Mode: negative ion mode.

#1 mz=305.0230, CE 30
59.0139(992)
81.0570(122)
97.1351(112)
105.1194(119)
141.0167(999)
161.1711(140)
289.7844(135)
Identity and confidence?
Likely salt cluster ion: C8H12O8Na3-. A better scan would help confirm this. The spectrum may be mixed. RT 21.9 min.

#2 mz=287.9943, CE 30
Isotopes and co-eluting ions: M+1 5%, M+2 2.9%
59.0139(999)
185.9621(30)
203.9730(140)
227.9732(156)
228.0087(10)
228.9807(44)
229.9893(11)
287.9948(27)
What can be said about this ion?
Mass differences fit C2H4O2 to 227.9732. Candidate ion formulas, none certain: C8H8N3O5P2-, score 0.68. If right, neutral C8H9N3O5P2, [M-H]-. If C8H8N3O5P2-: peaks explained: 227.9732 C6H4N3O3P2-, 203.9730 C4H4N3O3P2-, 59.0139 C2H3O2-. RT 21.9 min.

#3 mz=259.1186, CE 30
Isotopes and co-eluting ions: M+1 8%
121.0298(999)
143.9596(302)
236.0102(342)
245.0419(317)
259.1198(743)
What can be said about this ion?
Composition C12H19O6-; not identified further. A better scan would help confirm this. RT 21.9 min.
Peaks: 259.1198 C12H19O6- precursor | 121.0298 C7H5O2-
Ranked candidates for C12H20O6 [M-H]-: 2,2-bis(acetyloxymethyl)butyl acetate, CCC(COC(C)=O)(COC(C)=O)COC(C)=O (7%) | CC(=O)OCCCC(O)CC1CC(O)CC(=O)O1 (6%) | something else (87%)

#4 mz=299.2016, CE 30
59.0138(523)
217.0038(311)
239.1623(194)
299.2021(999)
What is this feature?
Ion C20H27O2-, likely [M-H]- of C20H28O2; structure open. A better scan would help confirm this. The spectrum may be mixed. RT 21.9 min.
Peaks: 299.2021 C20H27O2- precursor | 59.0138 C2H3O2-

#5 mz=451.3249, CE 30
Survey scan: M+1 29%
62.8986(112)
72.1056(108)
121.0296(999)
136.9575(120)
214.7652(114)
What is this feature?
Candidate ion formulas, none certain: C27H47O3S-, score 0.15. RT 21.9 min.

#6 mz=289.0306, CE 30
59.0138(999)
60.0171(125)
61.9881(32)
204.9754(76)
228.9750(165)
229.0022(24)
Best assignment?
Not annotated. The spectrum may be mixed. RT 21.9 min.

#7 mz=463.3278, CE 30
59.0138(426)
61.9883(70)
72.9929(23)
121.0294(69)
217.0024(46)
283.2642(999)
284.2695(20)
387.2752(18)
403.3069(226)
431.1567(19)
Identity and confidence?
Ion formula probably C24H47O8-. Another ion of the same compound would help confirm this. The spectrum may be mixed. RT 22.0 min.
Peaks: 403.3069 C22H43O6- (loss of C2H4O2) | 283.2642 C18H35O2- | 121.0294 C7H5O2- | 59.0138 C2H3O2-

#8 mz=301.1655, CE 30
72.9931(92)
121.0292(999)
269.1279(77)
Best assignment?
Ion formula probably C15H25O6-. The spectrum may be mixed. RT 22.0 min.
Peaks: 121.0292 C7H5O2- | 72.9931 C2HO3-

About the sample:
Instrument: Thermo Orbitrap ID-X Tribrid
Run type: pooled QC
Method: negative mode lipidomics, C18
This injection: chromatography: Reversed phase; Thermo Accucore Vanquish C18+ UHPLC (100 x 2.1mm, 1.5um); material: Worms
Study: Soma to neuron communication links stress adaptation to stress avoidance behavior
